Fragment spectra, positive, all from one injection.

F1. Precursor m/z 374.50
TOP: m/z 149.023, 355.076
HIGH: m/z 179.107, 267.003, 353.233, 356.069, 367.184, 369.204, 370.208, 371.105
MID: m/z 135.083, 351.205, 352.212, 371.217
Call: Reads as siloxane background ion. This scan alone may not settle the call. Confidence 0.93. Retention time: 13.6 min.

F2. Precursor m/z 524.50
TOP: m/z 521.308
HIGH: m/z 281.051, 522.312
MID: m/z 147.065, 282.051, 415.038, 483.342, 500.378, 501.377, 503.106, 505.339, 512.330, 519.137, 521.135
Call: Reads as siloxane background ion. This scan alone may not settle the call. Confidence 0.93. Retention time: 13.6 min.

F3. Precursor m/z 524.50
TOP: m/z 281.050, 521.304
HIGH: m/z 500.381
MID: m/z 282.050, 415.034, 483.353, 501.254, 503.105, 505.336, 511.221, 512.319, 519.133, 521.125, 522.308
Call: Reads as siloxane background ion. This scan alone may not settle the call. Confidence 0.93. Retention time: 13.6 min.

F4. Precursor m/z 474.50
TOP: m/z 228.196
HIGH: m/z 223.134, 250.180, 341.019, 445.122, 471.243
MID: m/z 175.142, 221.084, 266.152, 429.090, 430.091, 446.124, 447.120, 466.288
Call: Reads as siloxane background ion. This scan alone may not settle the call. Confidence 0.93. Retention time: 13.6 min.

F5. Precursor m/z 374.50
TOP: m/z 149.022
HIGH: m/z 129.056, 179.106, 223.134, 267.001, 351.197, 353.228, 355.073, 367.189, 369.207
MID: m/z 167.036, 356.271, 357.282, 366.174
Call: Reads as siloxane background ion. This scan alone may not settle the call. Confidence 0.93. Retention time: 13.6 min.

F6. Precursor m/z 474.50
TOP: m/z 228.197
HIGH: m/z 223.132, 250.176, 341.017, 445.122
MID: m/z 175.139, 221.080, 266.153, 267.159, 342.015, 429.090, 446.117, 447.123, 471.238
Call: Reads as siloxane background ion. This scan alone may not settle the call. Confidence 0.93. Retention time: 13.6 min.

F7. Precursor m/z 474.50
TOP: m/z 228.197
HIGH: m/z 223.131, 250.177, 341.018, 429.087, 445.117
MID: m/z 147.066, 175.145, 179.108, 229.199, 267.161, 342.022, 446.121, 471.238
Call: Reads as siloxane background ion. This scan alone may not settle the call. Confidence 0.93. Retention time: 13.6 min.

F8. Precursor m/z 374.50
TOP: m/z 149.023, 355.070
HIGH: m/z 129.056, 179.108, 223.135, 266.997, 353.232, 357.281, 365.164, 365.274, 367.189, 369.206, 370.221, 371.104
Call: Reads as siloxane background ion. This scan alone may not settle the call. Confidence 0.93. Retention time: 13.6 min.

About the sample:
Organism: Homo sapiens
Instrument: TripleTOF 5600+
Sample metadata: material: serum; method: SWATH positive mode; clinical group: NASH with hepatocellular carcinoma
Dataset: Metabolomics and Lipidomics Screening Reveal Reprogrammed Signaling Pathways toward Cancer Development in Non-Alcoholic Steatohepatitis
Keywords: NASH, HCC, Cancer, Metabolomics
